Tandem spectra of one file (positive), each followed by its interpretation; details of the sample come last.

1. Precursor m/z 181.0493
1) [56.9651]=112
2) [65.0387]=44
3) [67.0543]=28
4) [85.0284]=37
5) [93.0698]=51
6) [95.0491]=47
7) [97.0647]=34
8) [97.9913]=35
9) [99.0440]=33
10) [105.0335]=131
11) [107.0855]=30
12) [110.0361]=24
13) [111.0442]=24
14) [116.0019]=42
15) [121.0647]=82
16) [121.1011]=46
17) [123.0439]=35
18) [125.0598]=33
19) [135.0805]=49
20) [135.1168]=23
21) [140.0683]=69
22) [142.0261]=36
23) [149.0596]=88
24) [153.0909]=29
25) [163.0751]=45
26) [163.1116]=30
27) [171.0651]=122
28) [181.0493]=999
[M+H-H2O]+ of C9H10O5; probably Syringic acid, COc1cc(C(=O)O)cc(OC)c1O or a near isomer. RT = 4.6 min

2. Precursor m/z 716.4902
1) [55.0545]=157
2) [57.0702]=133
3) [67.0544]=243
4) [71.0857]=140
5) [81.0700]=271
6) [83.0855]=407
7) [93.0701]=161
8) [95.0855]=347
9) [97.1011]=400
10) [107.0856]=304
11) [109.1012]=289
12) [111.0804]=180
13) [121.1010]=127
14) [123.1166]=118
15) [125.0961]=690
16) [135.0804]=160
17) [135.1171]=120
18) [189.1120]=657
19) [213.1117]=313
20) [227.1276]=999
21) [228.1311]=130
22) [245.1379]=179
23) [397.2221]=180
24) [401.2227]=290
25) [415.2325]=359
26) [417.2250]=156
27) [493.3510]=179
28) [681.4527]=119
Mass differences fit H2O + NH3 to 681.4527. By mass alone: 135.1171 C10H15+, 135.0804 C9H11O+, 125.0961 C8H13O+, 123.1166 C9H15+, 121.1010 C9H13+, 111.0804 C7H11O+, 109.1012 C8H13+, 107.0856 C8H11+, 97.1011 C7H13+, 95.0855 C7H11+, 93.0701 C7H9+, 83.0855 C6H11+, 81.0700 C6H9+, 71.0857 C5H11+, 67.0544 C5H7+, 57.0702 C4H9+, 55.0545 C4H7+. No confident formula. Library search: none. RT = 8.2 min

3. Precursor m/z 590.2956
1) [57.0697]=19
2) [67.0539]=15
3) [69.0696]=14
4) [71.0850]=23
5) [81.0698]=29
6) [89.0592]=13
7) [93.0695]=15
8) [95.0855]=25
9) [105.0335]=213 "C7H5O+"
10) [107.0852]=19
11) [109.1008]=21
12) [119.0848]=12
13) [121.1009]=14
14) [125.0957]=15
15) [133.1007]=15
16) [163.0752]=999 "C10H11O2+"
17) [164.0786]=51
18) [173.0810]=13
19) [221.1174]=37
20) [393.1898]=38
21) [409.3524]=16
Ion C31H44NO10+, likely [M+NH4]+ of C31H40O10; structure open. Estimated probability 0.87. RT = 7.6 min

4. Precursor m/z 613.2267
1) [73.0283]=94 "C3H5O2+"
2) [89.0596]=270 "C4H9O2+"
3) [107.0490]=94 "C7H7O+"
4) [131.0490]=109 "C9H7O+"
5) [133.0646]=90 "C9H9O+"
6) [133.0859]=130 "C6H13O3+"
7) [137.0598]=165 "C8H9O2+"
8) [151.0389]=290 "C8H7O3+"
9) [153.0543]=85 "C8H9O3+"
10) [161.0595]=171 "C10H9O2+"
11) [163.0750]=100 "C10H11O2+"
12) [167.0701]=999 "C9H11O3+"
13) [173.0595]=109 "C11H9O2+"
14) [177.0545]=89 "C10H9O3+"
15) [179.0699]=111 "C10H11O3+"
16) [181.0494]=757 "C9H9O4+"
17) [191.0702]=960 "C11H11O3+"
18) [193.0853]=92 "C11H13O3+"
19) [195.0648]=98 "C10H11O4+"
20) [205.0855]=115 "C12H13O3+"
21) [207.0651]=113 "C11H11O4+"
22) [209.0811]=120 "C11H13O4+"
23) [233.0799]=108 "C13H13O4+"
24) [235.0959]=133 "C13H15O4+"
25) [263.0911]=131 "C14H15O5+"
26) [357.1327]=102 "C20H21O6+"
27) [385.1281]=149 "C21H21O7+"
28) [417.1533]=145 "C22H25O8+ (C10H12O4 lost)"
Ion C32H37O12+, likely [M+H]+ of C32H36O12; structure open. Class: Furanoid lignans. Estimated probability 0.90. RT = 4.7 min

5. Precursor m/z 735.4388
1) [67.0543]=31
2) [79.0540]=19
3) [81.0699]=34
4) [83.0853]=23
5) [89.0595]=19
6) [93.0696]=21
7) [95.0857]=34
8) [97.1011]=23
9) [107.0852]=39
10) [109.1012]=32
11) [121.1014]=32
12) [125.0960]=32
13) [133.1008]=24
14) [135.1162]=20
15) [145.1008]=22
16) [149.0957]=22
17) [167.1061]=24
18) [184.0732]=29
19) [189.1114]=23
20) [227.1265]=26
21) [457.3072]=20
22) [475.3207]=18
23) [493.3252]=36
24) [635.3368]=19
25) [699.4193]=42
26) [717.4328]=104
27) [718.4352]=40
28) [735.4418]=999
Mass differences fit 2 H2O to 699.4193. By mass alone: 149.0957 C10H13O+, 145.1008 C11H13+, 135.1162 C10H15+, 133.1008 C10H13+, 125.0960 C8H13O+, 121.1014 C9H13+, 109.1012 C8H13+, 107.0852 C8H11+, 97.1011 C7H13+, 95.0857 C7H11+, 93.0696 C7H9+, 89.0595 C4H9O2+, 83.0853 C6H11+, 81.0699 C6H9+, 79.0540 C6H7+, 67.0543 C5H7+. No confident formula. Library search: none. RT = 7.6 min

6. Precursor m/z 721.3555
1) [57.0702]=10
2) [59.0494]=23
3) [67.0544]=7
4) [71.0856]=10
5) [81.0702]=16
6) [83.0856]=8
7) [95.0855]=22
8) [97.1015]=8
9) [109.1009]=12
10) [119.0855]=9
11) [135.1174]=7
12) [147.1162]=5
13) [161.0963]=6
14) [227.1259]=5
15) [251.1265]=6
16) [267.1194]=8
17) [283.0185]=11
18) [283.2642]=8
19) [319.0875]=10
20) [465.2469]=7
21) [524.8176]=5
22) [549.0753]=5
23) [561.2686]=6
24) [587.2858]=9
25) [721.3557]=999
By mass alone: 147.1162 C11H15+, 119.0855 C9H11+, 109.1009 C8H13+, 97.1015 C7H13+, 95.0855 C7H11+, 83.0856 C6H11+, 81.0702 C6H9+, 71.0856 C5H11+, 67.0544 C5H7+, 59.0494 C3H7O+, 57.0702 C4H9+. No confident formula. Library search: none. RT = 9.2 min

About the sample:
Source given for the study: built environment
Mass spectrometer: Q Exactive
Study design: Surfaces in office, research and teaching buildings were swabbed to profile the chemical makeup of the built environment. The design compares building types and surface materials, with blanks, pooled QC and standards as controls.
Sample: surface location: floor_by_exit; method: C18 positive ESI Q Exactive Plus; extract: 50% ethanol; setting: office building; material: cloth surface swab
Dataset: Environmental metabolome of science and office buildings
Tags: built environment
